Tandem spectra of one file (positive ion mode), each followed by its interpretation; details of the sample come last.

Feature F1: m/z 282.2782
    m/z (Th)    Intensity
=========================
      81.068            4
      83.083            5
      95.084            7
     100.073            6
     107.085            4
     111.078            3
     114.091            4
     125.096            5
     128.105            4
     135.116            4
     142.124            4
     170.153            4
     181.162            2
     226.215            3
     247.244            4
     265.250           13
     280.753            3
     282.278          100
Ion C18H36NO+, likely [M+H]+ of C18H35NO; structure open. Retention 10.1 min.

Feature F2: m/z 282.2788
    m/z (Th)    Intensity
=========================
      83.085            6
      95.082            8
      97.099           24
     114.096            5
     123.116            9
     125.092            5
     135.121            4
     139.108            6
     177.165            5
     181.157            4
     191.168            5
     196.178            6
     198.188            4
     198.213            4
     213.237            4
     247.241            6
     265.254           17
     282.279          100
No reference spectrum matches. No confident formula. Mass differences fit H2O + NH3 to 247.241. Low-mass fragments fit 123.116 C9H15+, 83.085 C6H11+. Retention 10.2 min.

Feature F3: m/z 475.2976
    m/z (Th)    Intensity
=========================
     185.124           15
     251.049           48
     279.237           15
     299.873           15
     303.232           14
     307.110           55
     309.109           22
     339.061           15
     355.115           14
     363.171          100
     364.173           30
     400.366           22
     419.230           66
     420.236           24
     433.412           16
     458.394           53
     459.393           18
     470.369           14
Ion formula probably C28H44O4P+. A better scan would help confirm this. Retention 10.2 min.

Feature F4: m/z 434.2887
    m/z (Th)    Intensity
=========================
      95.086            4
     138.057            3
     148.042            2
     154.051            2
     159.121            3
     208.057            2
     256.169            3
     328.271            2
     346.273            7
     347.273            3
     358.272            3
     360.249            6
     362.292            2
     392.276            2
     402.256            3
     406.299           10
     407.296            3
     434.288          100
Ion formula probably C25H40NO5+. Retention 10.2 min.

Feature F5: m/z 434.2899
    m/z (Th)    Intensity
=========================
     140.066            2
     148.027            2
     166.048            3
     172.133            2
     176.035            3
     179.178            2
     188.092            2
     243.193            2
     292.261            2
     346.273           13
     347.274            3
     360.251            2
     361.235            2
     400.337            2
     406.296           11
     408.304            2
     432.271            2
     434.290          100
Ion formula probably C25H40NO5+. A better scan would help confirm this. Retention 10.2 min.

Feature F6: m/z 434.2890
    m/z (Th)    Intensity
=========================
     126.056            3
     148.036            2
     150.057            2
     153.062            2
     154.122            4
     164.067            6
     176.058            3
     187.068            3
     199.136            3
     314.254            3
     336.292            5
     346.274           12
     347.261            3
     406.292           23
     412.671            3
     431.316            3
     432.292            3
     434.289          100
Ion formula probably C25H40NO5+. Retention 10.3 min.

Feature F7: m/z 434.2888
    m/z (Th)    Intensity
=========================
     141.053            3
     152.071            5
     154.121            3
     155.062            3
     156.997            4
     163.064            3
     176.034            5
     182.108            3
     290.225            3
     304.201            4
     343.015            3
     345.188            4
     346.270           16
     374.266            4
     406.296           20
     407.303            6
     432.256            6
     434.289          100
Ion formula probably C25H40NO5+. Retention 10.3 min.

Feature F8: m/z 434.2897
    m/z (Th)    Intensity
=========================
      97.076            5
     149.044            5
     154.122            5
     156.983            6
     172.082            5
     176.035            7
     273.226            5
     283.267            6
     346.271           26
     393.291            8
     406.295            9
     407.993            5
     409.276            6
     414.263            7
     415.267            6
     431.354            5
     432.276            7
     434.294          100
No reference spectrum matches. No confident formula. Low-mass fragments fit 154.122 C9H16NO+, 97.076 C5H9N2+. Retention 10.3 min.

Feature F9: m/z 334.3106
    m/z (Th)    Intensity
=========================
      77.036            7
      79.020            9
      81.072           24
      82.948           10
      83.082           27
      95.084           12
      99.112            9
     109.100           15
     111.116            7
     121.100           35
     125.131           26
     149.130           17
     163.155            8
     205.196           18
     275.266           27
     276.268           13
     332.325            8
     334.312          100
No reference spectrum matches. No confident formula. Low-mass fragments fit 125.131 C9H17+, 121.100 C9H13+, 111.116 C8H15+. Retention 10.3 min.

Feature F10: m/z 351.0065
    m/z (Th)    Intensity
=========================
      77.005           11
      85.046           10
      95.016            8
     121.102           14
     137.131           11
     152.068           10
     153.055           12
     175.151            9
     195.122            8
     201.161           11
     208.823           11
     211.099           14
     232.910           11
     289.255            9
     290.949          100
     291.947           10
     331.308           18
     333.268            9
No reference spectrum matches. No confident formula. Low-mass fragments fit 137.131 C10H17+. Retention 10.4 min.

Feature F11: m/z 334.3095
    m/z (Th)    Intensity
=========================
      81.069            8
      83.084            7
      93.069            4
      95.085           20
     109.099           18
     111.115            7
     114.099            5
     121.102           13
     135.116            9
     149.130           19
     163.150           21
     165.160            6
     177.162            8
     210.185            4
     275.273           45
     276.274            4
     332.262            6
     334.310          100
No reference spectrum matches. No confident formula. Low-mass fragments fit 135.116 C10H15+, 95.085 C7H11+, 93.069 C7H9+, 83.084 C6H11+, 81.069 C6H9+. Retention 10.4 min.

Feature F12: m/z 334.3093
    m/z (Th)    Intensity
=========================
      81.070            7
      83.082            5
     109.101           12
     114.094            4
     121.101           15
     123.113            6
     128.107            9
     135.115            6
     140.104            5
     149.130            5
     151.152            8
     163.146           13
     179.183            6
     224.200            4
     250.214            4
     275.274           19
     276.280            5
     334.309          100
The ion is C22H40NO+. Retention 10.4 min.

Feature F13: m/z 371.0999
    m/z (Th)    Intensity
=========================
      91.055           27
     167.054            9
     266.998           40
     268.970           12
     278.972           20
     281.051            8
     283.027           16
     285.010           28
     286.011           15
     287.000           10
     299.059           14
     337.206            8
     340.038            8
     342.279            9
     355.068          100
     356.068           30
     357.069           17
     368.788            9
Reads as siloxane background ion. A better scan would help confirm this. Retention 10.4 min.

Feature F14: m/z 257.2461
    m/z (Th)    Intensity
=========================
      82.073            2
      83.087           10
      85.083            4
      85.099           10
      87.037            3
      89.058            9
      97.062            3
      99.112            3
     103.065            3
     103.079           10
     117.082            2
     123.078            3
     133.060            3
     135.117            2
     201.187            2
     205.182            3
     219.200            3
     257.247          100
The ion is C16H33O2+. A better scan would help confirm this. Retention 10.4 min.

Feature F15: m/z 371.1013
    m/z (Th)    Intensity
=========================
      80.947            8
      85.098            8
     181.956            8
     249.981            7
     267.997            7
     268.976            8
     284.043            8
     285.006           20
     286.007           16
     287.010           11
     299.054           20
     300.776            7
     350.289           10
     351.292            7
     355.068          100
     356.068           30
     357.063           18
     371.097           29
Reads as siloxane background ion. A better scan would help confirm this. Retention 10.4 min.

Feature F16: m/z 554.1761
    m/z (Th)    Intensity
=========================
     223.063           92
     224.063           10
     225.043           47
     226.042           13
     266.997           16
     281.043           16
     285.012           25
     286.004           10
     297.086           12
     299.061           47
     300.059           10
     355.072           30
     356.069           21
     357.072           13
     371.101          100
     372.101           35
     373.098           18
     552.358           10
Reads as siloxane background ion. Retention 10.4 min.

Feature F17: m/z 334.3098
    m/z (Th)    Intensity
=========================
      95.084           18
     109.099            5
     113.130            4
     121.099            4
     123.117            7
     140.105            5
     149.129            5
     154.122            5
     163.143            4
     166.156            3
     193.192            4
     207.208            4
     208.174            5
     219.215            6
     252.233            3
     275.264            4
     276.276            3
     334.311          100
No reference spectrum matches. No confident formula. Low-mass fragments fit 154.122 C9H16NO+. Retention 10.4 min.

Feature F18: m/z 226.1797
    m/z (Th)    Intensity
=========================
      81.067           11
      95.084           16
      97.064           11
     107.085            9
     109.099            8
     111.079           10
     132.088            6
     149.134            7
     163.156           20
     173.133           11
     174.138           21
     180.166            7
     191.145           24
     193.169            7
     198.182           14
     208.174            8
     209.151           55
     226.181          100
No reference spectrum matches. No confident formula. Low-mass fragments fit 107.085 C8H11+. Retention 10.5 min.

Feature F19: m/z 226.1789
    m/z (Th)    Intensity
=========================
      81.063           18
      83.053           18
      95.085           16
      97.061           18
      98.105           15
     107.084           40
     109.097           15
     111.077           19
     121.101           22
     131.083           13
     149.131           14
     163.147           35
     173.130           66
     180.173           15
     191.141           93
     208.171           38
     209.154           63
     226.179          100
Ion formula probably C13H24NO2+. Retention 10.5 min.

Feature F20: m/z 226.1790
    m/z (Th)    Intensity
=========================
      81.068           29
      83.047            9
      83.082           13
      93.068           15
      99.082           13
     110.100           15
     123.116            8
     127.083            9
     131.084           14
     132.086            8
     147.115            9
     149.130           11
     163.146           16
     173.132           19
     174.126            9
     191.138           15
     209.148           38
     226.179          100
Ion formula probably C13H24NO2+. Retention 10.5 min.

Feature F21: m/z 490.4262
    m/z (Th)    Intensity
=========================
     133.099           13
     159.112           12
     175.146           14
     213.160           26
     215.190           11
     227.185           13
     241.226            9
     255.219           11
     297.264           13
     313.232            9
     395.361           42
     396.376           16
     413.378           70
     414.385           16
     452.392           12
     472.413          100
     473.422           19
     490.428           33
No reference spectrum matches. No confident formula. Mass differences fit H2O to 472.413. Low-mass fragments fit 159.112 C7H15N2O2+. Retention 10.5 min.

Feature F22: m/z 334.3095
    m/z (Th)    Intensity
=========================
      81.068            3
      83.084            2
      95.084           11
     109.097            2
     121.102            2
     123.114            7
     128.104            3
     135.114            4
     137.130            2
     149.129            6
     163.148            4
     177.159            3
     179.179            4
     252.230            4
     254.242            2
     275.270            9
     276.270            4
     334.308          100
The ion is C22H40NO+. Retention 10.5 min.

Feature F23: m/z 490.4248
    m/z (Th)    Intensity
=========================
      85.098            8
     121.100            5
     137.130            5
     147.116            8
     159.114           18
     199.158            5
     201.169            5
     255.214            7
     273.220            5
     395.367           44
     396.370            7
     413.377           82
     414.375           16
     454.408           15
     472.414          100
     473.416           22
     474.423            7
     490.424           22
Ion formula probably C31H56NO3+. Retention 10.5 min.

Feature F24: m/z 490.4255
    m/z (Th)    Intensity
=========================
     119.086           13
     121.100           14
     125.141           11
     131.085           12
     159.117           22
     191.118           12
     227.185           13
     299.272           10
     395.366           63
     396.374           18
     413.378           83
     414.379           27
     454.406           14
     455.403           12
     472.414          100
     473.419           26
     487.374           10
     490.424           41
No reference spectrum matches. No confident formula. Mass differences fit H2O to 472.414. Low-mass fragments fit 131.085 C10H11+. Retention 10.6 min.

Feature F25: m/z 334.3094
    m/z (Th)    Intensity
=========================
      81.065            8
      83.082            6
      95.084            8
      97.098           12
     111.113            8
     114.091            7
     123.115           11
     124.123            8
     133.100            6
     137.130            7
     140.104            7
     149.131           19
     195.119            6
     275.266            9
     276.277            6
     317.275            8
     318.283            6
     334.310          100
The ion is C22H40NO+. Retention 10.6 min.

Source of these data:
Source given for the study: Sediment community
Acquired on: maXis
Run details: material: sediment extract; method: maXis
Project: Standards and Controls Relating to Belizean Sediment Metabolome Analysis
